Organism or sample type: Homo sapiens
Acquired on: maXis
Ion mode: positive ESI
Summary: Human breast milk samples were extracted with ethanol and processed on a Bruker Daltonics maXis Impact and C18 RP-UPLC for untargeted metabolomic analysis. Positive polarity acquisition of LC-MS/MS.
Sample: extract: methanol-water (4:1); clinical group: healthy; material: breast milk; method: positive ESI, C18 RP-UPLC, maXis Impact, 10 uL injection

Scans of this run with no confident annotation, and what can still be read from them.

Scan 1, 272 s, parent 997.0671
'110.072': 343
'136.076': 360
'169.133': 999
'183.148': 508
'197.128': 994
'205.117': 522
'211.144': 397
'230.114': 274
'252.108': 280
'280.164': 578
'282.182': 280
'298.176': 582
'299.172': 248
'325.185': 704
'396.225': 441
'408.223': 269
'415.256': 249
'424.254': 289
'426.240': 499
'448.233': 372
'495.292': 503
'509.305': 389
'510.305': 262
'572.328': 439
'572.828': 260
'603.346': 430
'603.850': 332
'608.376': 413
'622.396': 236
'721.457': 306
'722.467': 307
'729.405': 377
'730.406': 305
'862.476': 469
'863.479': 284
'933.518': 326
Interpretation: Small ions: 136.076 C8H10NO+, 110.072 C5H8N3+. Commonly read as 136.076 (tyrosine immonium), 110.072 (histidine immonium), though other structures fit. No confident formula. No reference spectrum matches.

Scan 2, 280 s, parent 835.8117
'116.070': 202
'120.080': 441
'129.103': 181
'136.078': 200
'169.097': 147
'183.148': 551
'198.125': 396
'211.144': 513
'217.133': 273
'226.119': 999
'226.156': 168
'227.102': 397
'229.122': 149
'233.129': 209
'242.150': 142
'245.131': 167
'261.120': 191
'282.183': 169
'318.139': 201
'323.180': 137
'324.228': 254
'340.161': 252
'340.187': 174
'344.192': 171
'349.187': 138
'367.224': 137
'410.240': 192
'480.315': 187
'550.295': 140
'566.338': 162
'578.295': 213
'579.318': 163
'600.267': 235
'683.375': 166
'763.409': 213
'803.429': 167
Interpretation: Small ions: 129.103 C6H13N2O+, 116.070 C5H10NO2+. No confident formula. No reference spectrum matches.

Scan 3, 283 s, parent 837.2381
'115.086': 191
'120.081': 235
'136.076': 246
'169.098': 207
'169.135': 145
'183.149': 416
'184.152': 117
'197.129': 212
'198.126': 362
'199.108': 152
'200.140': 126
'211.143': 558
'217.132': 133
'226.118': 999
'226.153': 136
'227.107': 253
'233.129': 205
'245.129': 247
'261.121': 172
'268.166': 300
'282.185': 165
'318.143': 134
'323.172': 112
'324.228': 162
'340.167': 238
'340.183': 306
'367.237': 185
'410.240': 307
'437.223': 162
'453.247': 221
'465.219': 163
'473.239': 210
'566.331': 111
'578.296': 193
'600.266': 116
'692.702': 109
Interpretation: Small ions: 136.076 C8H10NO+, 120.081 C8H10N+, 115.086 C5H11N2O+. Commonly read as 136.076 (tyrosine immonium), 120.081 (phenylalanine immonium), though other structures fit. No confident formula. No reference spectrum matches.

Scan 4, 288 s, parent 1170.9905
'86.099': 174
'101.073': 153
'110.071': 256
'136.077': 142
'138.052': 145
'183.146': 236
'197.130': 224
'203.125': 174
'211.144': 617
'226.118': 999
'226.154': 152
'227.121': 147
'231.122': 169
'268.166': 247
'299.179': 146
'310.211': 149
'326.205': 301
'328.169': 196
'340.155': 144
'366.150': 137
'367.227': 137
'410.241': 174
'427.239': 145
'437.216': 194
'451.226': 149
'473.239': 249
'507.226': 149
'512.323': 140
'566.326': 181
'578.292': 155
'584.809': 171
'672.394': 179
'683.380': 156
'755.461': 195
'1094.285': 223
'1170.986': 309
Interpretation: Small ions: 136.077 C8H10NO+, 110.071 C5H8N3+. Commonly read as 110.071 (histidine immonium), though other structures fit. No confident formula. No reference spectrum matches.

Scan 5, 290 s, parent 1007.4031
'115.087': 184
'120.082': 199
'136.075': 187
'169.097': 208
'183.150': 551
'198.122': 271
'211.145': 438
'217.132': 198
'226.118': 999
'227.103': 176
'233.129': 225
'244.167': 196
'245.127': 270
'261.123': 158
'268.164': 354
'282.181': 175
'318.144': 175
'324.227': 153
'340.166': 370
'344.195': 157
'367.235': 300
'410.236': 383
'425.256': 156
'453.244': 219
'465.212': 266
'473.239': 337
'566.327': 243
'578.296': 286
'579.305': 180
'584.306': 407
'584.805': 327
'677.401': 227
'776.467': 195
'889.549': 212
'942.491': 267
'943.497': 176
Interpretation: Small ions: 115.087 C5H11N2O+. No confident formula. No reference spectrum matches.

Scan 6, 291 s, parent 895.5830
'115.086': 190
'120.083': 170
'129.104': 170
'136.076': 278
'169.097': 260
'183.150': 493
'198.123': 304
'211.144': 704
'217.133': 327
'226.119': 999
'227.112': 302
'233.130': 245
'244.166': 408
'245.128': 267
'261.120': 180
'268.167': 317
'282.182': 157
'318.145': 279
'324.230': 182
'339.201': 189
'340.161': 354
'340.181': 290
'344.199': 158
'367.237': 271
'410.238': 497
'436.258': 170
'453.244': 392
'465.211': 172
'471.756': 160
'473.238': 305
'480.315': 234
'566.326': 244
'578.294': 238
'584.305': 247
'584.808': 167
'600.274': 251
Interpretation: Small ions: 136.076 C8H10NO+, 115.086 C5H11N2O+. Commonly read as 136.076 (tyrosine immonium), though other structures fit. No confident formula. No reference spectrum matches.

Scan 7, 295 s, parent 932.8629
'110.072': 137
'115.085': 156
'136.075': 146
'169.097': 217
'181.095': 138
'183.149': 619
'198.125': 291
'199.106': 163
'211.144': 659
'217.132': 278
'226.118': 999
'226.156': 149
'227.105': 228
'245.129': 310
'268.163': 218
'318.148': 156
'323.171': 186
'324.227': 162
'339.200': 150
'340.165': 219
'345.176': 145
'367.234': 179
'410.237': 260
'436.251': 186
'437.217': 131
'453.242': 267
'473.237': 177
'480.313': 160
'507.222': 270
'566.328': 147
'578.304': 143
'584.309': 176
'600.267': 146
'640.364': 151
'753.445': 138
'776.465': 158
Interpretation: Best ion formula, uncertain: C59H114NO6+. A better scan would help confirm this.

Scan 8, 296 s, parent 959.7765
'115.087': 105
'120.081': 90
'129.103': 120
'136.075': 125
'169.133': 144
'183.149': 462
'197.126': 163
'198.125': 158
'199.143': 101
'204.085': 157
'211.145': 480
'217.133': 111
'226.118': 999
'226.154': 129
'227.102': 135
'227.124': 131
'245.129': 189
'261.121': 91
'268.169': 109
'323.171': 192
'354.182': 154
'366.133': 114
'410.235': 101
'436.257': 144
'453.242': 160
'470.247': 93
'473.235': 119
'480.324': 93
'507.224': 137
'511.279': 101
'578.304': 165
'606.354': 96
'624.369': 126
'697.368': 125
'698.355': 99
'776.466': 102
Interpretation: Small ions: 120.081 C8H10N+, 115.087 C5H11N2O+. No confident formula. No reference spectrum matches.

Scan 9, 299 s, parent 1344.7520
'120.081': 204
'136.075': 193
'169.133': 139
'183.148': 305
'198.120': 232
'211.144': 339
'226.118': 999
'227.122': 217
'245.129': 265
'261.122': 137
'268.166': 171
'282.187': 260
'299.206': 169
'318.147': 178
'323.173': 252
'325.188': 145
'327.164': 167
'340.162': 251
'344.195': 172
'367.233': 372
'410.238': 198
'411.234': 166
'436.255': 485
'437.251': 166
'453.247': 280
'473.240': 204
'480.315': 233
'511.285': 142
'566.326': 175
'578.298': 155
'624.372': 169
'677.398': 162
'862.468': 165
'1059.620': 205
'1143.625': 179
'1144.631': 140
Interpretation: Small ions: 120.081 C8H10N+. Commonly read as 120.081 (phenylalanine immonium), though other structures fit. No confident formula. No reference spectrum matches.

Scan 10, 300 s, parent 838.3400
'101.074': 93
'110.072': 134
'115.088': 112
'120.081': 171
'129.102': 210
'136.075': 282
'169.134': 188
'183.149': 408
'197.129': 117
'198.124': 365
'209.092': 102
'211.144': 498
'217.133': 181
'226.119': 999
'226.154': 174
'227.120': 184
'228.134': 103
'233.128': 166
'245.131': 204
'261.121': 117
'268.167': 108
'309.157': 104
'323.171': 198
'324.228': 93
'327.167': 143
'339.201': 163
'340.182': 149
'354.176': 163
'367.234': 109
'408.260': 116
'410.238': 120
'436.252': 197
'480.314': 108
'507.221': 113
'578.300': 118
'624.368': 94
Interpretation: Small ions: 169.134 C9H17N2O+, 129.102 C6H13N2O+, 120.081 C8H10N+, 110.072 C5H8N3+. Commonly read as 120.081 (phenylalanine immonium), though other structures fit. No confident formula. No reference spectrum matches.

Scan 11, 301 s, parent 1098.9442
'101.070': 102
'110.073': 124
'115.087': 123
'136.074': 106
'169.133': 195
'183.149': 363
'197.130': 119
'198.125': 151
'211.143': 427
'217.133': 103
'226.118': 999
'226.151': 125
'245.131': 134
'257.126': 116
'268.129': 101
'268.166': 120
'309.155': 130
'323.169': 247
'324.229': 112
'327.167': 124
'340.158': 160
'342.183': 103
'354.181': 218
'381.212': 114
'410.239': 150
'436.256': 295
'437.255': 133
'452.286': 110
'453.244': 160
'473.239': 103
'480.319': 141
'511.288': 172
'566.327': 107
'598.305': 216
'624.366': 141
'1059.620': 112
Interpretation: Small ions: 115.087 C5H11N2O+. No confident formula. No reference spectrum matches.

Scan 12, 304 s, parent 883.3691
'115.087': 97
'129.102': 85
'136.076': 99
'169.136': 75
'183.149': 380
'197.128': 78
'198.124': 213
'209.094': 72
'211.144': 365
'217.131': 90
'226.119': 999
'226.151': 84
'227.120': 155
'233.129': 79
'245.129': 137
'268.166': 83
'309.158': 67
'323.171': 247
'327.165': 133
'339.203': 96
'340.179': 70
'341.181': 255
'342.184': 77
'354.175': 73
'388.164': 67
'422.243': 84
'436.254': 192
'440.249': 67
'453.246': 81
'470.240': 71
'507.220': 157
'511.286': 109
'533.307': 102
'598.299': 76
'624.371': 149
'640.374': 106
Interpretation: Small ions: 136.076 C8H10NO+, 115.087 C5H11N2O+. No confident formula. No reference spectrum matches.

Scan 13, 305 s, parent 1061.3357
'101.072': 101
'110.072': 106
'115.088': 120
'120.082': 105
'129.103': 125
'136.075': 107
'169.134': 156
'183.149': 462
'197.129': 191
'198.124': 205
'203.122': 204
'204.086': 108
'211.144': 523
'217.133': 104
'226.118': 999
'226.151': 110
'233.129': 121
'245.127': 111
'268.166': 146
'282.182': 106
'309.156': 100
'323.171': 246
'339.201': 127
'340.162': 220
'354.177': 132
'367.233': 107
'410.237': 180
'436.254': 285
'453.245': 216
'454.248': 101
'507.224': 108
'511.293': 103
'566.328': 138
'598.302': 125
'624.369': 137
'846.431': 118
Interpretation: Small ions: 169.134 C9H17N2O+, 129.103 C6H13N2O+, 120.082 C8H10N+, 110.072 C5H8N3+. No confident formula. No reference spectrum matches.

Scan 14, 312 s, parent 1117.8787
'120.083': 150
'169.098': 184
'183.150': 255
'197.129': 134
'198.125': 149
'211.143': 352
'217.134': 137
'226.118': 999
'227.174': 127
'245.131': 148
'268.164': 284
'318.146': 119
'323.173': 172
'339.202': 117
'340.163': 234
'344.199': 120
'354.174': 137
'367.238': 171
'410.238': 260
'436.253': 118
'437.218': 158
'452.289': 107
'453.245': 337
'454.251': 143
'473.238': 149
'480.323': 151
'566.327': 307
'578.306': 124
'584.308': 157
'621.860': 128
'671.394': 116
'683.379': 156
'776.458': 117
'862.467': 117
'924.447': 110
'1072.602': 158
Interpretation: No confident formula. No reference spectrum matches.

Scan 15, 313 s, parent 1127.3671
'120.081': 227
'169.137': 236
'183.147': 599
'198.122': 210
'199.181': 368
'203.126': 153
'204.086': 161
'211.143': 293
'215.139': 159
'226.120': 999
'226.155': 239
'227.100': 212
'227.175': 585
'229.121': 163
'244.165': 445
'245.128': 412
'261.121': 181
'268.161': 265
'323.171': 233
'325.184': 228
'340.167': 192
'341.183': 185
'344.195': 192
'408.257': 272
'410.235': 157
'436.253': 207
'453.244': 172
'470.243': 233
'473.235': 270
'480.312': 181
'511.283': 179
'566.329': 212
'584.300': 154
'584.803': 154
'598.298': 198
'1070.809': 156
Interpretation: Small ions: 120.081 C8H10N+. Commonly read as 120.081 (phenylalanine immonium), though other structures fit. No confident formula. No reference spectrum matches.
